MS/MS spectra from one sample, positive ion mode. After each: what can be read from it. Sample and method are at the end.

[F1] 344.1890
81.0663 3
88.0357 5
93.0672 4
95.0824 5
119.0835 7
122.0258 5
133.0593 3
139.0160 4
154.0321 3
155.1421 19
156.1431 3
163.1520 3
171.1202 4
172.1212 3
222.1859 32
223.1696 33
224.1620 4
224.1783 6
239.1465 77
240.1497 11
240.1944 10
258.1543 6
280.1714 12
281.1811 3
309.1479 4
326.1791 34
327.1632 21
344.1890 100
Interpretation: Tentative composition C17H30NO4S+. A better scan would help confirm this. RT 329 s.

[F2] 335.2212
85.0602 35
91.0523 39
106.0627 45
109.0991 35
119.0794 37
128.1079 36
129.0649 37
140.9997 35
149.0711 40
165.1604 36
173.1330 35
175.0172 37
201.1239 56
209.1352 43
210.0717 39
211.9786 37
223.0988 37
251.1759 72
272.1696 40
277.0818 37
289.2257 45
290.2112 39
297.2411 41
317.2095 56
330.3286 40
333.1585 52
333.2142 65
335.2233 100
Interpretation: Tentative composition C20H31O4+. A better scan would help confirm this. Some main peaks are unassigned, so the spectrum may be mixed. RT 330 s.

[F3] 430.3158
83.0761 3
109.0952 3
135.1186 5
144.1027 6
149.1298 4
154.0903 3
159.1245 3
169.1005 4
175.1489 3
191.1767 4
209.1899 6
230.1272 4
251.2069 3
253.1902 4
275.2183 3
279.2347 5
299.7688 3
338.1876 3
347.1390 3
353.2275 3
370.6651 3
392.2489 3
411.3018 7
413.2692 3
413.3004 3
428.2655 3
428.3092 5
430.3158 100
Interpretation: Tentative composition C23H44NO6+. A better scan would help confirm this. RT 332 s.

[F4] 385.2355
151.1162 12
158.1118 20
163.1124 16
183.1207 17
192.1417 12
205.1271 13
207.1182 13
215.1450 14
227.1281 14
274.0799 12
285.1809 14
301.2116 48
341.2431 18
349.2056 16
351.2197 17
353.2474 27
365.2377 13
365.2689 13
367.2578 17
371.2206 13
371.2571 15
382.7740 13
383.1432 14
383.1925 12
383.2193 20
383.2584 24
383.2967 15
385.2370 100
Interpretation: Mass differences fit CO2 to 341.2431. RT 335 s.

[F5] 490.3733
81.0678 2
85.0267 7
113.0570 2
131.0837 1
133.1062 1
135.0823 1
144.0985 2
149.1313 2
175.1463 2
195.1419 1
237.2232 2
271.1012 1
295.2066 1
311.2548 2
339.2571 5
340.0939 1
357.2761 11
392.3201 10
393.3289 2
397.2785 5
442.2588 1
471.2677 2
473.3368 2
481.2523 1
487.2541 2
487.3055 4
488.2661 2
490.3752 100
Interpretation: Low-mass fragments fit 149.1313 C11H17+. RT 338 s.

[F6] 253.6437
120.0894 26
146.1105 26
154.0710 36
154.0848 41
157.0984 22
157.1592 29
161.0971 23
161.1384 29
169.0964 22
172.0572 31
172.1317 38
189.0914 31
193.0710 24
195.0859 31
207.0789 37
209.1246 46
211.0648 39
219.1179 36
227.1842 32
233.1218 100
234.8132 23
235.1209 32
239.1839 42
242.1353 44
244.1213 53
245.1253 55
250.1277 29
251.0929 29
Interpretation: No confident match or formula. RT 346 s.

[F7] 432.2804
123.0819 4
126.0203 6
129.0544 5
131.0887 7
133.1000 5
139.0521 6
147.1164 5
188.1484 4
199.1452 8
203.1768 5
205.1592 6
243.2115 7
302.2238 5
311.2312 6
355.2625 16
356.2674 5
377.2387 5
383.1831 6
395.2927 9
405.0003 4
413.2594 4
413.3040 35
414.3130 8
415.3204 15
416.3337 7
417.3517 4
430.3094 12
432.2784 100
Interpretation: Low-mass fragments fit 147.1164 C11H15+, 133.1000 C10H13+. RT 347 s.

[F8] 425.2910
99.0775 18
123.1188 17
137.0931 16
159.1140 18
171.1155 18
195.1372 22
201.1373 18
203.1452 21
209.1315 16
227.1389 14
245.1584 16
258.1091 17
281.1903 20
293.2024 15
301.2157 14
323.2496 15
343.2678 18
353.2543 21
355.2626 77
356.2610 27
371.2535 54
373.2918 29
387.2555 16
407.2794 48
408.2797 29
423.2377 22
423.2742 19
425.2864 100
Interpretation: Composition C24H41O6+; not identified further. A better scan would help confirm this. RT 350 s.

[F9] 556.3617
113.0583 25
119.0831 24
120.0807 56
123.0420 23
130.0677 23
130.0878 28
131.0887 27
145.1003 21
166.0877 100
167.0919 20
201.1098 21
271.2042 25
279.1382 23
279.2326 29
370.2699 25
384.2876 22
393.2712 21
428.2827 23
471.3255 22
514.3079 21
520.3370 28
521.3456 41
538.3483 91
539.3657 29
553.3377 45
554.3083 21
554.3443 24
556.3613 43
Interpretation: Composition C33H50NO6+; not identified further. A better scan would help confirm this. RT 350 s.

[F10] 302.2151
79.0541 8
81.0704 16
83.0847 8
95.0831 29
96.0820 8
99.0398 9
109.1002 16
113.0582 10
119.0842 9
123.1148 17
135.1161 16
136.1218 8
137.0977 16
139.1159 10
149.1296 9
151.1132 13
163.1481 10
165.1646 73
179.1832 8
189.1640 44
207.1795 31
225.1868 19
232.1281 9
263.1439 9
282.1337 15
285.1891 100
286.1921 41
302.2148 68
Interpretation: Tentative composition C16H32NO2S+. A better scan would help confirm this. RT 359 s.

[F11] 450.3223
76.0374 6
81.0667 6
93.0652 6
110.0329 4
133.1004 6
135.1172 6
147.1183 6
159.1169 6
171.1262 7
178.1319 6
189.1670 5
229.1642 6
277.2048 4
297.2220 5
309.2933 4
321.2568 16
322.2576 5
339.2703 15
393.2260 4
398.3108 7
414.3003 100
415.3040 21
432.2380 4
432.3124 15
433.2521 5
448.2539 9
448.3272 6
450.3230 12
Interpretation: Composition C26H44NO5+; not identified further. RT 361 s.

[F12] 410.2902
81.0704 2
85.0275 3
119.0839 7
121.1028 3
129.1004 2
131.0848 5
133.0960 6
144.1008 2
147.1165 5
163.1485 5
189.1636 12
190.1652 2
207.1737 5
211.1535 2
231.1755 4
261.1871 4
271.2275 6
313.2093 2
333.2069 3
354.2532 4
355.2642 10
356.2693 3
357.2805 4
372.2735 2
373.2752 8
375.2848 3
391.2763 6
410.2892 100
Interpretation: Tentative composition C23H40NO5+. RT 362 s.

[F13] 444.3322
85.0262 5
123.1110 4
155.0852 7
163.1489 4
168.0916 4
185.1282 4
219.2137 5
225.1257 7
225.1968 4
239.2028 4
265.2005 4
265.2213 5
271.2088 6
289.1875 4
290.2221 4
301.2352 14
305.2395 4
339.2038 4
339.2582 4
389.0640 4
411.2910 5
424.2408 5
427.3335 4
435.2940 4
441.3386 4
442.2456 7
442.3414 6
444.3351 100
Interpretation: Low-mass fragments fit 155.0852 C12H11+. RT 362 s.

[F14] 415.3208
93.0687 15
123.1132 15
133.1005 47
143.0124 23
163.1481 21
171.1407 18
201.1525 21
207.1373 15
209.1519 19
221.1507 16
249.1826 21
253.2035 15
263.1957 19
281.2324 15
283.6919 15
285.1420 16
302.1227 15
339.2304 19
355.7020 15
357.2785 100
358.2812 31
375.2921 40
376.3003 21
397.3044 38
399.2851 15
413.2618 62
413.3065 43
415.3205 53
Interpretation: Composition C27H43O3+; not identified further. RT 365 s.

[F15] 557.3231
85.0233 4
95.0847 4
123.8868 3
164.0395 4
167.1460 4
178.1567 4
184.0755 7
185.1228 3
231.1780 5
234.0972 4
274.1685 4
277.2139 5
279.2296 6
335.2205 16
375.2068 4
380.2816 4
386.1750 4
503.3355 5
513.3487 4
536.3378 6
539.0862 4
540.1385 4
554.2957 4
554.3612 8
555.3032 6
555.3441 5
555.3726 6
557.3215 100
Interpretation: Low-mass fragments fit 95.0847 C7H11+. RT 368 s.

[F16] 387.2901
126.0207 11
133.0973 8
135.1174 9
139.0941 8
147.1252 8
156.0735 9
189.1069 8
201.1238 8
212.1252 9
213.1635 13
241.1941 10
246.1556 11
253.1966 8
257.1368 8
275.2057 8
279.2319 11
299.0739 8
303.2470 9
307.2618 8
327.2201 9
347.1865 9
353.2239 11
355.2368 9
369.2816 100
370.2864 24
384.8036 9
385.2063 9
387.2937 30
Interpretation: Tentative composition C25H39O3+. RT 371 s.

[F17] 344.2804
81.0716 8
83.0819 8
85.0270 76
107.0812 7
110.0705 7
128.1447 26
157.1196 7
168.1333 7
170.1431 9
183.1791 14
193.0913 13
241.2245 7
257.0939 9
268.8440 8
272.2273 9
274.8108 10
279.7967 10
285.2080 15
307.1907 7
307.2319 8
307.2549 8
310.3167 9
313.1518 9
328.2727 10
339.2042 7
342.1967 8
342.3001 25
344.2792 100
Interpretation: Composition C19H38NO4+; not identified further. A better scan would help confirm this. RT 374 s.

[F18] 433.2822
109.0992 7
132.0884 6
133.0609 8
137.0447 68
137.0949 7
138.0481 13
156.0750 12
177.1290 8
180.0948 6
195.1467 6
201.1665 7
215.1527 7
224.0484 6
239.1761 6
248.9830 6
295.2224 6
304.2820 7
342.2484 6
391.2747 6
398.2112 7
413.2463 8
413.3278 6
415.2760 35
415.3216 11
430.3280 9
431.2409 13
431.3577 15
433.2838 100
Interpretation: Low-mass fragments fit 137.0949 C9H13O+, 137.0447 C5H5N4O+. RT 374 s.

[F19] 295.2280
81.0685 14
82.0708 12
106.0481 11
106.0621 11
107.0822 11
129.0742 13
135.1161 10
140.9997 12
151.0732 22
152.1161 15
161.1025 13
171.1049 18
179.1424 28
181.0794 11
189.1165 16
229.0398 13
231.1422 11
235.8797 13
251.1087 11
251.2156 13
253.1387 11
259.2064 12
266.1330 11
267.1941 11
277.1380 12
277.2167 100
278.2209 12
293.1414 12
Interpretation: Composition C18H31O3+; not identified further. A better scan would help confirm this. Some main peaks are unassigned, so the spectrum may be mixed. RT 375 s.

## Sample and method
Organism: Mus musculus
Mass spectrometer: maXis
Material: feces
Method: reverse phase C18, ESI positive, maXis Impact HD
Antibiotics: none
Treatment: high-fat diet
Strain: C57Bl/6
Time: 6 months
Health: NASH, obesity, no IgA
Genotype: Iga knockout
Extract: ethanol-water (9:1)
Study: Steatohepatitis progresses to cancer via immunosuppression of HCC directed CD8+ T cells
